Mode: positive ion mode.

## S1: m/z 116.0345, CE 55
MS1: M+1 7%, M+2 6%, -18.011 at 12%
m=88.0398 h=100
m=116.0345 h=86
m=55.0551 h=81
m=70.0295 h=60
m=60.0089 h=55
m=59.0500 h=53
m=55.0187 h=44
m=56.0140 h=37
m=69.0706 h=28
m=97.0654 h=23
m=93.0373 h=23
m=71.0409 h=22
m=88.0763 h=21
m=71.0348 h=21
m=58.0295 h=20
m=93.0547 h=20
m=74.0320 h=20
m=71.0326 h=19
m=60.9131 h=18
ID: Tentatively N-Hydroxysuccinimide, O=C1CCC(=O)N1O (C4H5NO3, [M+H]+). RT 0.3 min.

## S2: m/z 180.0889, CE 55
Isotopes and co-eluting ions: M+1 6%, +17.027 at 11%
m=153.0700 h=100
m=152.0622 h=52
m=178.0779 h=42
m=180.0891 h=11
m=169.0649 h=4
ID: The ion is C14H11+. The selected precursor is its M+1 isotope peak. Estimated probability 0.98. RT 0.3 min.

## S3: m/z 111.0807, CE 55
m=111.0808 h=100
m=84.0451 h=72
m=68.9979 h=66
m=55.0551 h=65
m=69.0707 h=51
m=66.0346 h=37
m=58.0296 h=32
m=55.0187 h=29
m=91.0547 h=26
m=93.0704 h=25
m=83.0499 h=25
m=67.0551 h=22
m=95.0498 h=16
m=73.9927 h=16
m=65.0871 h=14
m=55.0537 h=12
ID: Likely formula C7H10O ([M+H]+, ion C7H11O+). The spectrum may be mixed. RT 0.3 min.

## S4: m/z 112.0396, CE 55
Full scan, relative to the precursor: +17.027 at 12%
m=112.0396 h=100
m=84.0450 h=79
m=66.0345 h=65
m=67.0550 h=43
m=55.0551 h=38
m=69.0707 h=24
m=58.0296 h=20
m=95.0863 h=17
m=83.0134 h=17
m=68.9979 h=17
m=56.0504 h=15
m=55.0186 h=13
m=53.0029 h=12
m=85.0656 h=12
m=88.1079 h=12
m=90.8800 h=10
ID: Likely formula C5H5NO2 ([M+H]+, ion C5H6NO2+). Estimated probability 0.79. RT 0.3 min.
Candidates for C5H5NO2 [M+H]+, with the chance of each: N-Methylmaleimide, CN1C(=O)C=CC1=O, p=0.30; 2,5-Dihydroxypyridine, Oc1ccc(O)nc1, p=0.22; 3,4-dihydroxypyridine, Oc1ccncc1O, p=0.17; 2-iminocyclopentane-1,3-dione, N=C1C(=O)CCC1=O, p=0.06; 2,3-Dihydroxypyridine, Oc1cccnc1O, p=0.05; not listed, p=0.20
Peak assignments: m/z 112.0396 C5H6NO2+ precursor; m/z 84.0450 C4H6NO+ loss of CO; m/z 83.0134 C4H3O2+ loss of CH3N; m/z 68.9979 C3HO2+ loss of C2H5N; m/z 66.0345 C4H4N+ loss of CH2O2; m/z 58.0296 C2H4NO+ loss of C3H2O; m/z 56.0504 C3H6N+ loss of C2O2; m/z 55.0186 C3H3O+ loss of C2H3NO; m/z 53.0029 C3HO+ loss of C2H5NO

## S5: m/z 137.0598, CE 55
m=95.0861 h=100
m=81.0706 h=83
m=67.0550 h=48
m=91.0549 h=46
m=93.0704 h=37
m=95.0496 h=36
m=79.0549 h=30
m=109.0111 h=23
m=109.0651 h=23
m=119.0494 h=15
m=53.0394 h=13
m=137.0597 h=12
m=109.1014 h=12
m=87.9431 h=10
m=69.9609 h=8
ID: Likely formula C8H8O2 ([M+H]+, ion C8H9O2+). Estimated probability 0.78. The spectrum may be mixed. RT 0.3 min.
Candidates for C8H8O2 [M+H]+, with the chance of each: Phenylacetic acid, O=C(O)Cc1ccccc1, p=0.10; 4-Hydroxyphenylacetaldehyde, O=CCc1ccc(O)cc1, p=0.04; not listed, p=0.86
Peak assignments: m/z 137.0597 C8H9O2+ precursor; m/z 119.0494 C8H7O+ loss of H2O; m/z 109.0651 C7H9O+ loss of CO; m/z 95.0496 C6H7O+ loss of C2H2O; m/z 93.0704 C7H9+ loss of CO2; m/z 91.0549 C7H7+ loss of CH2O2; m/z 81.0706 C6H9+ loss of C2O2; m/z 79.0549 C6H7+ loss of C2H2O2; m/z 67.0550 C5H7+ loss of C3H2O2; m/z 53.0394 C4H5+ loss of C4H4O2

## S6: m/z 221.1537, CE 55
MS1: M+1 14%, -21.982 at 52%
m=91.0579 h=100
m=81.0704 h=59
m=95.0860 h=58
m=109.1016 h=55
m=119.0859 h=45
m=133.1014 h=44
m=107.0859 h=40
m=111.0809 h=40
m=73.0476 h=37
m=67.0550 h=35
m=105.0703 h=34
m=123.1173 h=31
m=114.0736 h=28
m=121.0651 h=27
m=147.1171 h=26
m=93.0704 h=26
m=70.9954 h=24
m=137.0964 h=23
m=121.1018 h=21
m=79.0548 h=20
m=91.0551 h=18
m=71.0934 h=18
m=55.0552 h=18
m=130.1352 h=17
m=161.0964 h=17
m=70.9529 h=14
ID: The ion is C14H21O2+. Estimated probability 0.99. RT 0.3 min.
Peak assignments: m/z 161.0964 C11H13O+ loss of C3H8O; m/z 147.1171 C11H15+ loss of C3H6O2; m/z 137.0964 C9H13O+ loss of C5H8O; m/z 133.1014 C10H13+ loss of C4H8O2; m/z 123.1173 C9H15+ loss of C5H6O2; m/z 121.1018 C9H13+; m/z 121.0651 C8H9O+; m/z 119.0859 C9H11+; m/z 111.0809 C7H11O+; m/z 109.1016 C8H13+; m/z 107.0859 C8H11+; m/z 105.0703 C8H9+; m/z 95.0860 C7H11+; m/z 93.0704 C7H9+; m/z 91.0551 C7H7+; m/z 81.0704 C6H9+; m/z 79.0548 C6H7+; m/z 67.0550 C5H7+; m/z 55.0552 C4H7+

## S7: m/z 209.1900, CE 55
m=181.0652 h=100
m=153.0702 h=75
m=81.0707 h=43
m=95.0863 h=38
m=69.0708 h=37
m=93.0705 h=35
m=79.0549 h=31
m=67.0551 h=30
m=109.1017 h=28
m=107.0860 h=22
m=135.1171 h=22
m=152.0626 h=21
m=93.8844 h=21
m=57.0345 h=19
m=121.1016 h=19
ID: Likely formula C14H24O ([M+H]+, ion C14H25O+). Estimated probability 0.90. The spectrum may be mixed. RT 0.3 min.
Peak assignments: m/z 135.1171 C10H15+ loss of C4H10O; m/z 121.1016 C9H13+ loss of C5H12O; m/z 109.1017 C8H13+; m/z 107.0860 C8H11+; m/z 95.0863 C7H11+; m/z 93.0705 C7H9+; m/z 81.0707 C6H9+; m/z 79.0549 C6H7+; m/z 69.0708 C5H9+; m/z 67.0551 C5H7+; m/z 57.0345 C3H5O+

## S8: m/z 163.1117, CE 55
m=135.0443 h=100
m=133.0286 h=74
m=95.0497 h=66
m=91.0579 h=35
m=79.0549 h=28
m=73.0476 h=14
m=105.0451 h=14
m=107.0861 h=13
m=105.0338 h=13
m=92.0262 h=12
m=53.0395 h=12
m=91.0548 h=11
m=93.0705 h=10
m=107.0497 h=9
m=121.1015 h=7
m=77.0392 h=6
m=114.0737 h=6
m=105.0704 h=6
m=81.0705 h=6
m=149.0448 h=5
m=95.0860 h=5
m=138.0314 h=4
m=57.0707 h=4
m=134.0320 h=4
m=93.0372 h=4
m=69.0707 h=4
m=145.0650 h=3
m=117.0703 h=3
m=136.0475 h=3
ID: Ion formula probably C11H15O+. This spectrum alone may not be enough to confirm it. The spectrum may be mixed. RT 0.4 min.

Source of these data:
Source: Bacteroides fragilis
MS platform: Thermo Q-Exactive HF
Study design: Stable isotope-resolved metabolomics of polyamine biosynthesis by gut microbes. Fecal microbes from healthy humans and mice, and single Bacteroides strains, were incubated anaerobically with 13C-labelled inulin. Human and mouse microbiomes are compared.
Treatment: 13C-labelled inulin tracer
Time: 24 h
Strain: ATCC 25285
Method: Fmoc-derivatization-LC-HRMS
Material: microbial cells
Study: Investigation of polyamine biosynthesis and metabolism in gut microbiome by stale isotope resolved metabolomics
